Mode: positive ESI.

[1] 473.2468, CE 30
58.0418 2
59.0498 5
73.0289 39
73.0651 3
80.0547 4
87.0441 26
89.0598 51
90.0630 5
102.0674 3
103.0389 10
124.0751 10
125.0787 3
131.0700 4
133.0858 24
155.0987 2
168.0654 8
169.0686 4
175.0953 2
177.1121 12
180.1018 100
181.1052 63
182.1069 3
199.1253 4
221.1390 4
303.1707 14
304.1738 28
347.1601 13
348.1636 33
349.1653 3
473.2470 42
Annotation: Fragments with one fitting formula: 168.0654 C8H10NO3+, 133.0858 C6H13O3+, 103.0389 C4H7O3+, 89.0598 C4H9O2+, 87.0441 C4H7O2+, 73.0289 C3H5O2+. The spectrum may be mixed. Observed at 9.3 min.

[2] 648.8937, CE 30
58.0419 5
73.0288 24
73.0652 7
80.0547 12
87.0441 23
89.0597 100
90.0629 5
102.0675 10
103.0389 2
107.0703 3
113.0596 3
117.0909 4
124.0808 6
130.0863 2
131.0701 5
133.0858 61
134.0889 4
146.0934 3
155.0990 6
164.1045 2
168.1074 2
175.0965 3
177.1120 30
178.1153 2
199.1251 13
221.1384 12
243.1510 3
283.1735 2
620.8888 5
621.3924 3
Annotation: Fragments with one fitting formula: 133.0858 C6H13O3+, 89.0597 C4H9O2+, 87.0441 C4H7O2+, 73.0652 C4H9O+, 73.0288 C3H5O2+. The spectrum may be mixed. Observed at 9.3 min.

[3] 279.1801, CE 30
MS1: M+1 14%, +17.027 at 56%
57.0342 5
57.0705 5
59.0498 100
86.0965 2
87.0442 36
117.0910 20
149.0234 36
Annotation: C13H27O6+; most likely C13H26O6 as [M+H]+. No structure assigned. Confidence 0.82. Observed at 9.4 min.
Annotated peaks: 57.0342: C3H5O+ | 57.0705: C4H9+ | 59.0498: C3H7O+ | 87.0442: C4H7O2+ | 117.0910: C6H13O2+
Candidates for C13H26O6 [M+H]+, with the chance of each: 11% CC(O)COC(C)COC(C)COC(C)COC=O (in silico) | 3% CC(COC(C)COC(C)COC(C)CO)OC=O (in silico) | 86% none of these

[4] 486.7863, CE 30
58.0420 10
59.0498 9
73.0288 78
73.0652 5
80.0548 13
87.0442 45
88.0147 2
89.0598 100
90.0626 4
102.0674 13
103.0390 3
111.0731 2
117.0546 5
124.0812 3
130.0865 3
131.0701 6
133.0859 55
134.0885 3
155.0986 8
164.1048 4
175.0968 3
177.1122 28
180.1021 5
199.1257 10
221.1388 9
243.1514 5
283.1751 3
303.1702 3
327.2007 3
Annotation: Fragments with one fitting formula: 133.0859 C6H13O3+, 131.0701 C6H11O3+, 117.0546 C5H9O3+, 89.0598 C4H9O2+, 87.0442 C4H7O2+, 73.0652 C4H9O+, 73.0288 C3H5O2+, 59.0498 C3H7O+. The spectrum may be mixed. Observed at 9.4 min.

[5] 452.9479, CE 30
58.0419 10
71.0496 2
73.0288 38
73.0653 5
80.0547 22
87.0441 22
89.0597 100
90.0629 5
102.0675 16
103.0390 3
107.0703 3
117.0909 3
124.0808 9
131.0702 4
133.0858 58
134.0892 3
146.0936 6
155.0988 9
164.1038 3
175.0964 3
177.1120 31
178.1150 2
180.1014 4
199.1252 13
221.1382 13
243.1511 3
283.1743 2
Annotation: Reads as multiply charged ion. Another ion of the same compound would help confirm this. Confidence 0.90. The spectrum may be mixed. Observed at 9.4 min.

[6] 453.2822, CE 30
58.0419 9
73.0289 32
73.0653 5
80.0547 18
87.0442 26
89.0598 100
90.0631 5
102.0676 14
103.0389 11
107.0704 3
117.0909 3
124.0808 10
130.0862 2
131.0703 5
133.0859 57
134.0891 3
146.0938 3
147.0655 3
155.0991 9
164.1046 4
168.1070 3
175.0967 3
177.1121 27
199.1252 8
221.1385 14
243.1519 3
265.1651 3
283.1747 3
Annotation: Fragments with one fitting formula: 133.0859 C6H13O3+, 131.0703 C6H11O3+, 103.0389 C4H7O3+, 89.0598 C4H9O2+, 87.0442 C4H7O2+, 73.0653 C4H9O+, 73.0289 C3H5O2+. The spectrum may be mixed. Observed at 9.4 min.

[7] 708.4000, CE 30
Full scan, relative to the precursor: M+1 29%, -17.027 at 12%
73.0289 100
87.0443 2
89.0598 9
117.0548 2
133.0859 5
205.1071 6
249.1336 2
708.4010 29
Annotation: Tentative composition C30H62NO17+. Likely class: Carboxylic acids and derivatives. Confidence 0.66. Observed at 9.4 min.
Annotated peaks: 73.0289: C3H5O2+ | 89.0598: C4H9O2+ | 133.0859: C6H13O3+ | 205.1071: C9H17O5+ | 708.4010: precursor
Candidates for C30H58O17 [M+NH4]+, with the chance of each: 28% O=C(O)CCOCCOCCOCCOCCOCCOCCOCCOCCOCCOCCOCCOCCOCCC(=O)O | 6% O=COCCOCCOCCOCCOCCOCCOCCOCCOCCOCCOCCOCCOCCOCCOC=O (in silico) | 3% COC(=O)COCCOCCOCCOCCOCCOCCOCCOCCOCCOCCOCCOCCOCC(=O)OC | 63% none of these

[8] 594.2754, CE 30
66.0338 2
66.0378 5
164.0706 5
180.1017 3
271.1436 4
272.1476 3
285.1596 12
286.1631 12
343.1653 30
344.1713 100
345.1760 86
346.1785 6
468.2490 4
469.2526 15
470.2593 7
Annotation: Ion formula C26H44NO14+; adduct and structure open. Likely class: Benzene and substituted derivatives. A better scan would help confirm this. Confidence 0.94. The spectrum may be mixed. Observed at 9.4 min.
Annotated peaks: 164.0706: C9H10NO2+ | 344.1713: C16H26NO7+ | 345.1760: C13H29O10+ | 470.2593: C20H40NO11+

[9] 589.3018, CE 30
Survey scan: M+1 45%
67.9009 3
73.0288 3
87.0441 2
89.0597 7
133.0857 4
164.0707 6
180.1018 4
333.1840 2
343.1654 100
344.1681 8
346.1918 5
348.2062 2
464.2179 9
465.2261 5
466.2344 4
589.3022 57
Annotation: Tentatively C=CC1=C(C)C(CC2=NC(=Cc3[nH]c(CC4NC(=O)C(C)=C4CC)c(C)c3CCC(=O)O)C(CCC(=O)O)=C2C)NC1=O (C33H40N4O6, [M+H]+). Likely class: Tetrapyrroles and derivatives. Confidence 0.60. Observed at 9.4 min.
Annotated peaks: 164.0707: C9H10NO2+ | 343.1654: C19H23N2O4+ | 346.1918: C22H24N3O+ | 464.2179: C26H30N3O5+ | 465.2261: C28H33O6+ | 589.3022: precursor
Candidates for C33H40N4O6 [M+H]+, with the chance of each: 60% C=CC1=C(C)C(CC2=NC(=Cc3[nH]c(CC4NC(=O)C(C)=C4CC)c(C)c3CCC(=O)O)C(CCC(=O)O)=C2C)NC1=O | 40% none of these

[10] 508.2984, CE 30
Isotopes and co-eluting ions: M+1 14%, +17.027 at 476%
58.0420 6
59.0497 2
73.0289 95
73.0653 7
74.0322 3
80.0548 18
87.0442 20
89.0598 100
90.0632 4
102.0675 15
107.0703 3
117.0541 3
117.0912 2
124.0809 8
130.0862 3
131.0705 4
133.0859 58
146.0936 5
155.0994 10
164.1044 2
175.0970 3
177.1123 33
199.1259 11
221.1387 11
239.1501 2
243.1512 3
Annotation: Fragments with one fitting formula: 133.0859 C6H13O3+, 89.0598 C4H9O2+, 87.0442 C4H7O2+, 73.0653 C4H9O+, 73.0289 C3H5O2+. Observed at 9.4 min.

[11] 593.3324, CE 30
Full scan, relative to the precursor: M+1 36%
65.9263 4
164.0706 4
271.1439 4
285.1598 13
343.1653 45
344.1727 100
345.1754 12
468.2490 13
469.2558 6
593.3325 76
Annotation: C33H45N4O6+; most likely C33H44N4O6 as [M+H]+. No structure assigned. Confidence 0.74. Observed at 9.4 min.
Annotated peaks: 271.1439: C16H19N2O2+ | 285.1598: C17H21N2O2+ | 343.1653: C19H23N2O4+ | 344.1727: C19H24N2O4+• | 468.2490: C26H34N3O5+ | 593.3325: precursor
Candidates for C33H44N4O6 [M+H]+, with the chance of each: 16% CCC1=C(C)C(Cc2[nH]c(C=C3N=C(CC4NC(=O)C(C)C4CC)C(C)=C3CCC(=O)O)c(CCC(=O)O)c2C)NC1=O (in silico) | 84% none of these

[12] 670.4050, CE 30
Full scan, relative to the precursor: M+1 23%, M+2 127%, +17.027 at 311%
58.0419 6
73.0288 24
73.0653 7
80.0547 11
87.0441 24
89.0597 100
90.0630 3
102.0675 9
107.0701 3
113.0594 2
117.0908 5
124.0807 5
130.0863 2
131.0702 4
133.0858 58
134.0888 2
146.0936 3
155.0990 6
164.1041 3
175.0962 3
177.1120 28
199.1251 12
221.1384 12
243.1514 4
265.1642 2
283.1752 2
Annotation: Fragments with one fitting formula: 133.0858 C6H13O3+, 89.0597 C4H9O2+, 87.0441 C4H7O2+, 73.0653 C4H9O+, 73.0288 C3H5O2+. Candidate ion formulas, none certain: C35H61NO9P+ 0.18. Observed at 9.4 min.

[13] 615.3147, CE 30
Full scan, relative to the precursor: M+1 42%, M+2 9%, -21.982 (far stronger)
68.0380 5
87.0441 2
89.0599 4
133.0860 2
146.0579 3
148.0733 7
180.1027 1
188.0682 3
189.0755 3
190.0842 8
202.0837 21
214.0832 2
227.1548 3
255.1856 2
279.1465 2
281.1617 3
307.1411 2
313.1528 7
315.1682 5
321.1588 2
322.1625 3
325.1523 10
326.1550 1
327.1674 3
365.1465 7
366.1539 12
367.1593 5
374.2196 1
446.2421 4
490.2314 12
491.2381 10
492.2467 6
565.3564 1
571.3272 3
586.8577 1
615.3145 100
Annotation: Tentatively Urobilinogen, CCC1=C(C)C(Cc2[nH]c(Cc3[nH]c(CC4NC(=O)C(C)=C4CC)c(C)c3CCC(=O)O)c(CCC(=O)O)c2C)NC1=O (C33H44N4O6, [M+Na]+). Likely class: Tetrapyrroles and derivatives. Confidence 0.62. Observed at 9.4 min.
Annotated peaks: 87.0441: C4H7O2+ | 146.0579: C7H9NNaO+ | 148.0733: C7H11NNaO+ | 180.1027: C10H14NO2+ | 188.0682: C9H11NNaO2+ | 190.0842: C9H13NNaO2+ | 202.0837: C10H13NNaO2+ | 227.1548: C15H19N2+ | 255.1856: C17H23N2+ | 279.1465: C16H20N2NaO+ | 313.1528: C16H22N2NaO3+ | 315.1682: C16H24N2NaO3+ | 321.1588: C20H21N2O2+ | 322.1625: C15H25NNaO5+ | 325.1523: C17H22N2NaO3+ | 374.2196: C22H29N3NaO+ | 490.2314: C26H33N3NaO5+ | 491.2381: C26H34N3NaO5+• | 492.2467: C26H35N3NaO5+ | 571.3272: C32H44N4NaO4+ (loss of CO2) | 615.3145: precursor
Candidates for C33H44N4O6 [M+Na]+, with the chance of each: 62% Urobilinogen, CCC1=C(C)C(Cc2[nH]c(Cc3[nH]c(CC4NC(=O)C(C)=C4CC)c(C)c3CCC(=O)O)c(CCC(=O)O)c2C)NC1=O | 4% CCC1=C(C)C(Cc2[nH]c(Cc3[nH]c(CC4NC(=O)C(CC)=C4C)c(C)c3CCC(=O)O)c(CCC(=O)O)c2C)NC1=O | 34% none of these

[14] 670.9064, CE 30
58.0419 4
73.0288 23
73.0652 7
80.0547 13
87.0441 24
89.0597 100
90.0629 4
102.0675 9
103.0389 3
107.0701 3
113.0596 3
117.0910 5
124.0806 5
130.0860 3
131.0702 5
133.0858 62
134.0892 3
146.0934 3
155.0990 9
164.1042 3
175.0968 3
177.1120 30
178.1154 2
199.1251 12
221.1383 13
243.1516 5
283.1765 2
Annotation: Fragments with one fitting formula: 133.0858 C6H13O3+, 89.0597 C4H9O2+, 87.0441 C4H7O2+, 73.0652 C4H9O+, 73.0288 C3H5O2+. The spectrum may be mixed. Observed at 9.4 min.

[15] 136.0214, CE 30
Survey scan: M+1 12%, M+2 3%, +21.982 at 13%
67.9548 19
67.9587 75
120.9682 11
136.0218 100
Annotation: Tentative composition C7H6NS+. Much of the strong signal is not assigned to this ion. Observed at 9.4 min.

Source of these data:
Mass spectrometer: Thermo Scientific Q Exactive Plus
